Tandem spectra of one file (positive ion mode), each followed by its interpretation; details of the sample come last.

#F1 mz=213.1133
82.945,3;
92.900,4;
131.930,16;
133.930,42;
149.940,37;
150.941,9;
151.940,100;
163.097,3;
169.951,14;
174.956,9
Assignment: Likely inorganic or metal-containing ion. Retention time: 148 s.

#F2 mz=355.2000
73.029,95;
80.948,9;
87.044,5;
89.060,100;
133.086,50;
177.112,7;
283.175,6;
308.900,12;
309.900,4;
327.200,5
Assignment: By mass alone: 89.060 C4H9O2+, 73.029 C3H5O2+. Retention time: 148 s.

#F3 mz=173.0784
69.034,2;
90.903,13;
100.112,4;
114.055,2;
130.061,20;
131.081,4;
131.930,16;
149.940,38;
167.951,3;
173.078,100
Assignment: Best ion formula, uncertain: C6H14NaO4+. Another ion of the same compound would help confirm this. Retention time: 149 s.

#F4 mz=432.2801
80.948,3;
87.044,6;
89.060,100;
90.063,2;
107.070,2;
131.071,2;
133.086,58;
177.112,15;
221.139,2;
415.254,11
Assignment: [M+NH4]+ of C18H38O10, probably Nonaethylene glycol, OCCOCCOCCOCCOCCOCCOCCOCCOCCO. Retention time: 150 s.
Possible structures for C18H38O10 [M+NH4]+ (probability): 0.88 Nonaethylene glycol, OCCOCCOCCOCCOCCOCCOCCOCCOCCO | 0.12 something else
Peaks: 415.254 C18H39O10+ (loss of NH3) | 177.112 C8H17O4+ from *CCOCCOCCOCCO | 89.060 C4H9O2+ from *CCOCCO | 87.044 C4H7O2+

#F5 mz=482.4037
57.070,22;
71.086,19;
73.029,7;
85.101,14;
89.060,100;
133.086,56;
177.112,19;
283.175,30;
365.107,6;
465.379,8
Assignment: C25H56NO7+; most likely C25H52O7 as [M+NH4]+. No structure assigned. Retention time: 151 s.
Possible structures for C25H52O7 [M+NH4]+ (probability): 0.13 CCCCCCCCCCCCCOCCOCCOCCOCCOCCOCCO | 0.07 CCCCCCCCCCCC(C)OCCOCCOCCOCCOCCOCCO (in silico) | 0.80 something else
Peaks: 465.379 C25H53O7+ (loss of NH3) | 283.175 C12H27O7+ (loss of C13H29N) | 85.101 C6H13+ | 73.029 C3H5O2+ | 71.086 C5H11+ | 57.070 C4H9+

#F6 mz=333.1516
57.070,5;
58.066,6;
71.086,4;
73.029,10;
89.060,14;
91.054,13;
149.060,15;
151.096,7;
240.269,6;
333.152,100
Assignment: [M+Na]+ of C13H26O8; best candidate, uncertain: O=COCCOCCOCCOCCOCCOCCO. Another ion of the same compound would help confirm this. Retention time: 152 s.
Peaks: 333.152 C13H26NaO8+ precursor | 151.096 C6H15O4+ (loss of C7H11NaO4) | 149.060 C9H9O2+ (loss of C4H17NaO6) | 91.054 C7H7+ | 89.060 C4H9O2+ | 73.029 C3H5O2+ | 71.086 C5H11+ | 57.070 C4H9+

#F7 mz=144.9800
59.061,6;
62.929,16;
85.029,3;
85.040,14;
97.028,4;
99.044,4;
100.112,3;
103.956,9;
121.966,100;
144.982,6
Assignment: Unknown. Retention time: 153 s.

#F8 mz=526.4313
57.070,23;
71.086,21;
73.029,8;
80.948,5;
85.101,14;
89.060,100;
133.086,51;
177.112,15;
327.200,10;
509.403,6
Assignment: Tentatively CCCCCCCCCCCCCOCCOCCOCCOCCOCCOCCOCCO or a related isomer (C27H56O8, [M+NH4]+). Retention time: 153 s.
Possible structures for C27H56O8 [M+NH4]+ (probability): 0.41 CCCCCCCCCCCCCOCCOCCOCCOCCOCCOCCOCCO | 0.04 CC(C)CCCCCCCCCCOCCOCCOCCOCCOCCOCCOCCO | 0.55 something else
Peaks: 509.403 C27H57O8+ (loss of NH3) | 327.200 C14H31O8+ (loss of C13H29N) | 85.101 C6H13+ | 73.029 C3H5O2+ | 71.086 C5H11+ | 57.070 C4H9+

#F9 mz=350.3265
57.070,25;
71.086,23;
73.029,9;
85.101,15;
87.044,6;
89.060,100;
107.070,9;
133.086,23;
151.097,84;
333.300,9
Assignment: Tentatively 2-[2-(2-tridecoxyethoxy)ethoxy]ethanol, CCCCCCCCCCCCCOCCOCCOCCO or a related isomer (C19H40O4, [M+NH4]+). Retention time: 155 s.
Possible structures for C19H40O4 [M+NH4]+ (probability): 0.43 2-[2-(2-tridecoxyethoxy)ethoxy]ethanol, CCCCCCCCCCCCCOCCOCCOCCO | 0.07 2-[2-[2-(11-methyldodecoxy)ethoxy]ethoxy]ethanol, CC(C)CCCCCCCCCCOCCOCCOCCO | 0.50 something else
Peaks: 333.300 C19H41O4+ (loss of NH3) | 151.097 C6H15O4+ (loss of C13H29N) | 107.070 C4H11O3+ | 87.044 C4H7O2+ | 85.101 C6H13+ | 73.029 C3H5O2+ | 71.086 C5H11+ | 57.070 C4H9+

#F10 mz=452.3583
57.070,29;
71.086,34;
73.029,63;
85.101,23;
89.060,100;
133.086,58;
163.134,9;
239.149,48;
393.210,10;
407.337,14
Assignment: C23H50NO7+; most likely C23H46O7 as [M+NH4]+. No structure assigned. Class: Carboxylic acids and derivatives. Retention time: 157 s.
Possible structures for C23H46O7 [M+NH4]+ (probability): 0.09 CCCCCCCCCCCCOCCOCCOCCOCCOCCOC=O (in silico) | 0.07 C=CCCCCCCCCCOCCOCCOCCOCCOCCOCCO | 0.84 something else
Peaks: 407.337 C22H47O6+ (loss of CH3NO) | 239.149 C10H23O6+ | 163.134 C8H19O3+ | 89.060 C4H9O2+ | 85.101 C6H13+ | 73.029 C3H5O2+ | 71.086 C5H11+ | 57.070 C4H9+

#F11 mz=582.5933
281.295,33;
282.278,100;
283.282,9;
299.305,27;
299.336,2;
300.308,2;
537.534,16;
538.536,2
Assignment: [M+NH4]+ of C36H72N2O2; probably N-[2-(hexadecanoylamino)ethyl]octadecanamide, CCCCCCCCCCCCCCCCCC(=O)NCCNC(=O)CCCCCCCCCCCCCCC or a near isomer. Retention time: 157 s.
Possible structures for C36H72N2O2 [M+NH4]+ (probability): 0.72 N-[2-(hexadecanoylamino)ethyl]octadecanamide, CCCCCCCCCCCCCCCCCC(=O)NCCNC(=O)CCCCCCCCCCCCCCC | 0.28 something else
Peaks: 537.534 C34H69N2O2+ (loss of C2H7N) | 299.305 C18H39N2O+ | 282.278 C18H36NO+ | 281.295 C18H37N2+

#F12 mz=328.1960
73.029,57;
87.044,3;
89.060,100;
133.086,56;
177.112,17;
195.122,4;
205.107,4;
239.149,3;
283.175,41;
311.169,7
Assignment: Tentatively O=COCCOCCOCCOCCOCCOCCO or a related isomer (C13H26O8, [M+NH4]+). Retention time: 158 s.
Possible structures for C13H26O8 [M+NH4]+ (probability): 0.44 O=COCCOCCOCCOCCOCCOCCO | 0.56 something else
Peaks: 311.169 C13H27O8+ (loss of NH3) | 283.175 C12H27O7+ (loss of CH3NO) | 177.112 C8H17O4+ (loss of C5H13NO4) | 89.060 C4H9O2+ | 73.029 C3H5O2+

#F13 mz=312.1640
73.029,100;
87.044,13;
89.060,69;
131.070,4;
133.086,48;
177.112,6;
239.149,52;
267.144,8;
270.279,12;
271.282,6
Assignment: C12H26NO8+; most likely C12H22O8 as [M+NH4]+. No structure assigned. Class: Carboxylic acids and derivatives. Retention time: 158 s.
Possible structures for C12H22O8 [M+NH4]+ (probability): 0.18 O=COCCOCCOCCOCCOCCOC=O (in silico) | 0.82 something else
Peaks: 267.144 C11H23O7+ (loss of CH3NO) | 239.149 C10H23O6+ (loss of C2H3NO2) | 177.112 C8H17O4+ (loss of C4H9NO4) | 131.070 C6H11O3+ (loss of C6H15NO5) | 89.060 C4H9O2+ | 87.044 C4H7O2+ | 73.029 C3H5O2+

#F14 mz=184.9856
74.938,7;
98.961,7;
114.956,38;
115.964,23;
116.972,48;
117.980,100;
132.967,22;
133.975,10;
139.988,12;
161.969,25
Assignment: Likely inorganic or metal-containing ion. Retention time: 159 s.

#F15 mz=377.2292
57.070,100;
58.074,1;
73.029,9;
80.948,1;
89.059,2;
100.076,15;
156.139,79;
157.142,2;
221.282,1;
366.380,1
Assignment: By mass alone: 73.029 C3H5O2+, 57.070 C4H9+. Candidate ion formulas, none certain: C17H33N2O7+ (score 0.21, explains 83%). Retention time: 160 s.

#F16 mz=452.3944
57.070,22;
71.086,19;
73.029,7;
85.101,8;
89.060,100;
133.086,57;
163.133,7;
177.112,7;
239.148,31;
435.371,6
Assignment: Tentatively CCCCCCCCCCCCCCOCCOCCOCCOCCOCCO or a related isomer (C24H50O6, [M+NH4]+). Retention time: 161 s.
Possible structures for C24H50O6 [M+NH4]+ (probability): 0.54 CCCCCCCCCCCCCCOCCOCCOCCOCCOCCO | 0.46 something else
Peaks: 435.371 C24H51O6+ (loss of NH3) | 239.148 C10H23O6+ | 163.133 C8H19O3+ | 85.101 C6H13+ | 73.029 C3H5O2+ | 71.086 C5H11+ | 57.070 C4H9+

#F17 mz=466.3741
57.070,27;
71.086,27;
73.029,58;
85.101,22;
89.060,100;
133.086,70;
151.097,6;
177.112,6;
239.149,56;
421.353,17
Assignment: C24H52NO7+; most likely C24H48O7 as [M+NH4]+. No structure assigned. A better scan would help confirm this. Retention time: 161 s.
Possible structures for C24H48O7 [M+NH4]+ (probability): 0.06 CCCCCCCCCCCCCC(=O)OCCOCCOCCOCCOCCO | 0.05 CCCCCCCCCCCCCOCCOCCOCCOCCOCCOC=O (in silico) | 0.03 CCCCCCCCCCCCOCCOCCOCCOCCOCCOC(C)=O | 0.86 something else
Peaks: 421.353 C23H49O6+ (loss of CH3NO) | 239.149 C10H23O6+ | 151.097 C6H15O4+ | 85.101 C6H13+ | 73.029 C3H5O2+ | 71.086 C5H11+ | 57.070 C4H9+

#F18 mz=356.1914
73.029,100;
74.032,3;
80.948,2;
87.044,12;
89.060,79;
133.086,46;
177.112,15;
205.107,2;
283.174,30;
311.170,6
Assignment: Best ion formula, uncertain: C14H30NO9+. Retention time: 162 s.
Possible structures for C14H26O9 [M+NH4]+ (probability): 0.09 O=COCCOCCOCCOCCOCCOCCOC=O (in silico) | 0.04 O=C(O)CCOCCOCCOCCOCCOCCC(=O)O | 0.87 something else
Peaks: 311.170 C13H27O8+ (loss of CH3NO) | 283.174 C12H27O7+ (loss of C2H3NO2) | 177.112 C8H17O4+ (loss of C6H13NO5) | 89.060 C4H9O2+ | 87.044 C4H7O2+ | 73.029 C3H5O2+

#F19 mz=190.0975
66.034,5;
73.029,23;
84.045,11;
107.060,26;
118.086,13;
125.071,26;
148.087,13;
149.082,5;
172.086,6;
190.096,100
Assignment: C10H12N3O+; most likely C10H11N3O as [M+H]+. No structure assigned. Retention time: 164 s.
Possible structures for C10H11N3O [M+H]+ (probability): 0.12 Cc1cc(C)n2c(=O)cc(C)nc2n1 (in silico) | 0.88 something else
Peaks: 190.096 C10H12N3O+ precursor | 172.086 C10H10N3+ (loss of H2O) | 148.087 C8H10N3+ (loss of C2H2O) | 125.071 C6H9N2O+ (loss of C4H3N) | 107.060 C6H7N2+ (loss of C4H5NO) | 84.045 C4H6NO+ (loss of C6H6N2) | 66.034 C4H4N+ (loss of C6H8N2O)

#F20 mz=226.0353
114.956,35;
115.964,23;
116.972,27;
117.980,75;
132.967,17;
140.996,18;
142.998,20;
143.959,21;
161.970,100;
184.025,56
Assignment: Losses from the precursor: C2H2O to 184.025. By mass alone: 142.998 C5H3O5+. Retention time: 164 s.

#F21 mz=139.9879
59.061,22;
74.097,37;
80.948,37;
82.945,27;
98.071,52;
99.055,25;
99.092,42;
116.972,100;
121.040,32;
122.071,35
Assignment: No annotation. Retention time: 165 s.

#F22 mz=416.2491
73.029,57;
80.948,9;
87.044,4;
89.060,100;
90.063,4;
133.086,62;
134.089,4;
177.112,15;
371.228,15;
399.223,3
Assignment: C17H38NO10+; most likely C17H34O10 as [M+NH4]+. No structure assigned. Retention time: 166 s.
Possible structures for C17H34O10 [M+NH4]+ (probability): 0.21 O=COCCOCCOCCOCCOCCOCCOCCOCCO (in silico) | 0.79 something else
Peaks: 371.228 C16H35O9+ (loss of CH3NO) | 177.112 C8H17O4+ | 89.060 C4H9O2+ | 87.044 C4H7O2+ | 73.029 C3H5O2+

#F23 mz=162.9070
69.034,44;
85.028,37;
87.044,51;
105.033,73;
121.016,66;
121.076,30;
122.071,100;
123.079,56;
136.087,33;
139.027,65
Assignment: No confident match or formula. Retention time: 166 s.

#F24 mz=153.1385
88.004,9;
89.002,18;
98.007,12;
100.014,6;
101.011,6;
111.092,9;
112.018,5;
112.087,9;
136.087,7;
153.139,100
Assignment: Best ion formula, uncertain: C9H17N2+. A better scan would help confirm this. Retention time: 166 s.

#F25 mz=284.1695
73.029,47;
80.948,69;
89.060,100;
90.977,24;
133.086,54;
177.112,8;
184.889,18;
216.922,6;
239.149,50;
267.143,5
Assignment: C11H26NO7+; most likely C11H22O7 as [M+NH4]+. No structure assigned. Class: Carboxylic acids and derivatives. Retention time: 166 s.
Possible structures for C11H22O7 [M+NH4]+ (probability): 0.18 O=COCCOCCOCCOCCOCCO (in silico) | 0.82 something else
Peaks: 267.143 C11H23O7+ (loss of NH3) | 239.149 C10H23O6+ (loss of CH3NO) | 177.112 C8H17O4+ (loss of C3H9NO3) | 89.060 C4H9O2+ (loss of C7H17NO5) | 73.029 C3H5O2+

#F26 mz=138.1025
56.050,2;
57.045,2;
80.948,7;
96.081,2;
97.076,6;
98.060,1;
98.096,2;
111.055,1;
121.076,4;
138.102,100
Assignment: Best ion formula, uncertain: C7H12N3+. Retention time: 166 s.
Peaks: 138.102 C7H12N3+ precursor | 121.076 C7H9N2+ (loss of NH3) | 98.096 C6H12N+ (loss of CN2) | 97.076 C5H9N2+ (loss of C2H3N) | 96.081 C6H10N+ (loss of CH2N2) | 57.045 C2H5N2+ (loss of C5H7N) | 56.050 C3H6N+ (loss of C4H6N2)

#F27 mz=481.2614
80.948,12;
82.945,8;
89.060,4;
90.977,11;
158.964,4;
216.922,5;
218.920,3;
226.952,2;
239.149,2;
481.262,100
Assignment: Composition C20H42NaO11+; not identified further. Another ion of the same compound would help confirm this. Retention time: 167 s.

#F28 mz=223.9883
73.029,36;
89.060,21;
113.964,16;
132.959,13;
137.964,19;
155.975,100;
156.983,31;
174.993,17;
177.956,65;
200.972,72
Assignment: Likely inorganic or metal-containing ion. Retention time: 168 s.

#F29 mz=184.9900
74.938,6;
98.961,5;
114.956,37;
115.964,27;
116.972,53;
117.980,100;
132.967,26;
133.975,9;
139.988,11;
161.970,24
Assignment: Likely inorganic or metal-containing ion. Retention time: 170 s.

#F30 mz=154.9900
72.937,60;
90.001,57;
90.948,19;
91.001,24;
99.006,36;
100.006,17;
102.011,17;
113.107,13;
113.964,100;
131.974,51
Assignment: Probably not a sample metabolite as such: iron adduct ion, FeC4H7N2O+. Retention time: 171 s.

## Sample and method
Instrument: Q Exactive
Study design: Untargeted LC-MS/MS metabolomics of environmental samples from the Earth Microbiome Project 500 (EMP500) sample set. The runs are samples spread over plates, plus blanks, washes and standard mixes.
Run type: blank
Method: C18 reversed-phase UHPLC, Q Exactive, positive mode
Title: EMP 500 Metabolomics
